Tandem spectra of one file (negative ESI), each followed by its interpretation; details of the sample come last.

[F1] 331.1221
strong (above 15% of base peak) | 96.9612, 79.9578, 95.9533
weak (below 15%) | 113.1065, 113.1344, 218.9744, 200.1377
Ion C15H23O6S-, likely [M-H]- of C15H24O6S; structure open. Eluted at 0.7 min. Collision energy 53.

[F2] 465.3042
strong (above 15% of base peak) | 96.9611 [HO4S-], 79.9578
[M-H]- of C27H46O4S; probably cholesterol sulfate, CC(C)CCCC(C)C1CCC2C3CC=C4CC(OS(=O)(=O)O)CCC4(C)C3CCC12C or a near isomer. Likely class: Steroids and steroid derivatives. A better scan would help confirm this. Confidence 0.79. Eluted at 0.8 min. Collision energy 53.
Ranked candidates for C27H46O4S [M-H]-: cholesterol sulfate, CC(C)CCCC(C)C1CCC2C3CC=C4CC(OS(=O)(=O)O)CCC4(C)C3CCC12C (46%) | other (54%)

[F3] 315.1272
strong (above 15% of base peak) | 95.9534, 91.9914, 79.9578, 139.9388, 161.9297, 96.9611 [HO4S-], 83.8727, 152.1888
Composition C15H23O5S-; not identified further. A better scan would help confirm this. Confidence 0.97. Eluted at 0.8 min. Collision energy 53.

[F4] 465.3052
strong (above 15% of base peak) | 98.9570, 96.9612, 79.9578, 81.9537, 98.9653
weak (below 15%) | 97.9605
Best ion formula, uncertain: C27H45O4S-. Some main peaks are unassigned, so the spectrum may be mixed. Eluted at 0.8 min. Collision energy 53.

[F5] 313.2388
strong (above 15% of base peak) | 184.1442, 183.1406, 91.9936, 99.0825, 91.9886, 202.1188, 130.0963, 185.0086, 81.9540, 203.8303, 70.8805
Best ion formula, uncertain: C18H33O4-. Another ion of the same compound would help confirm this. Some main peaks are unassigned, so the spectrum may be mixed. Eluted at 1.0 min. Collision energy 53.

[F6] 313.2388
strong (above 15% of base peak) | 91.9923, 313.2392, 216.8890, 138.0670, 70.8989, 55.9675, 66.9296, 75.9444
Best ion formula, uncertain: C18H33O4-. Another ion of the same compound would help confirm this. Some main peaks are unassigned, so the spectrum may be mixed. Eluted at 1.0 min. Collision energy 53.

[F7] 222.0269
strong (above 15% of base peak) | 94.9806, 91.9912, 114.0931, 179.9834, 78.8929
Likely inorganic or metal-containing ion. Confidence 0.65. Eluted at 1.5 min. Collision energy 53.

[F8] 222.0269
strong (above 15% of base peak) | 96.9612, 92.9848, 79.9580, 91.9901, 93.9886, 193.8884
Likely inorganic or metal-containing ion. Confidence 0.80. Eluted at 1.5 min. Collision energy 53.

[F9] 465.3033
strong (above 15% of base peak) | 96.9612 [HO4S-], 79.9578
weak (below 15%) | 465.3049 [precursor]
[M-H]- of C27H46O4S; probably cholesterol sulfate, CC(C)CCCC(C)C1CCC2C3CC=C4CC(OS(=O)(=O)O)CCC4(C)C3CCC12C or a near isomer. Likely class: Steroids and steroid derivatives. A better scan would help confirm this. Confidence 0.79. Eluted at 1.5 min. Collision energy 53.
Ranked candidates for C27H46O4S [M-H]-: cholesterol sulfate, CC(C)CCCC(C)C1CCC2C3CC=C4CC(OS(=O)(=O)O)CCC4(C)C3CCC12C (42%) | other (58%)

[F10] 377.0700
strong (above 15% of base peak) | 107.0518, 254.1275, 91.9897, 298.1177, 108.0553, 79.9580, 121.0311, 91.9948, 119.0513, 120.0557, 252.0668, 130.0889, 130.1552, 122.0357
Ion C18H17O7S-, likely [M-H]- of C18H18O7S; structure open. Some main peaks are unassigned, so the spectrum may be mixed. Eluted at 1.6 min. Collision energy 53.

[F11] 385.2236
strong (above 15% of base peak) | 75.0090 [C2H3O3-], 85.0302 [C4H5O2-], 79.9579, 71.0141 [C3H3O2-], 57.0344 [C3H5O-], 72.9934 [C2HO3-], 68.9984 [C3HO2-], 55.0187 [C3H3O-]
weak (below 15%) | 91.9891, 59.0138 [C2H3O2-], 335.0510, 110.9924, 161.9876, 163.1872, 195.8817, 295.1053, 262.7781, 125.0047, 115.9742
Best ion formula, uncertain: C20H33O7-. Confidence 0.67. Eluted at 1.6 min. Collision energy 53.

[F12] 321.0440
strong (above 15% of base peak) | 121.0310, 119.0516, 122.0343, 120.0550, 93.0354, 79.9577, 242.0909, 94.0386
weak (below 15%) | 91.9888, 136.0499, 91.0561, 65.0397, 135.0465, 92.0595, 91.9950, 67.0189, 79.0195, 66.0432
Ion C15H13O6S-, likely [M-H]- of C15H14O6S; structure open. Eluted at 1.6 min. Collision energy 53.

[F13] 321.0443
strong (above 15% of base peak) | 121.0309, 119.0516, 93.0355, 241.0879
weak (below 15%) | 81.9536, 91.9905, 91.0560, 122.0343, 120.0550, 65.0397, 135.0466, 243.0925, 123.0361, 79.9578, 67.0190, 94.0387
Composition C15H13O6S-; not identified further. Eluted at 1.7 min. Collision energy 53.

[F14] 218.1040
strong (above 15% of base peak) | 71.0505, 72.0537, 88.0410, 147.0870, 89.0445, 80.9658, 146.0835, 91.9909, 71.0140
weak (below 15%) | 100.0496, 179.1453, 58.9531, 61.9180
Likely pantothenic acid, CC(C)(CO)C(O)C(=O)NCCC(=O)O (C9H17NO5, [M-H]-). Eluted at 1.7 min. Collision energy 53.

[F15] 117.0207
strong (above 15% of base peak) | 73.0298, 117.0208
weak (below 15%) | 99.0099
Likely inorganic or metal-containing ion. A better scan would help confirm this. Confidence 0.78. Eluted at 1.8 min. Collision energy 53.

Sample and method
Species: Mus musculus
Acquired on: Thermo Q Exactive Orbitrap
Preparation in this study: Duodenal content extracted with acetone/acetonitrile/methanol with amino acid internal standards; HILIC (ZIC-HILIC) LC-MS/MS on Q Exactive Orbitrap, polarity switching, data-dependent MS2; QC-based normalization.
This injection: treatment: intracerebroventricular leptin; time: 4 h after injection; material: duodenum intestinal content; dose: 3 µg per mouse; chromatography: HILIC; Merck SeQuant ZIC-HILIC (150 x 2.1 mm, 5 µm)
Title: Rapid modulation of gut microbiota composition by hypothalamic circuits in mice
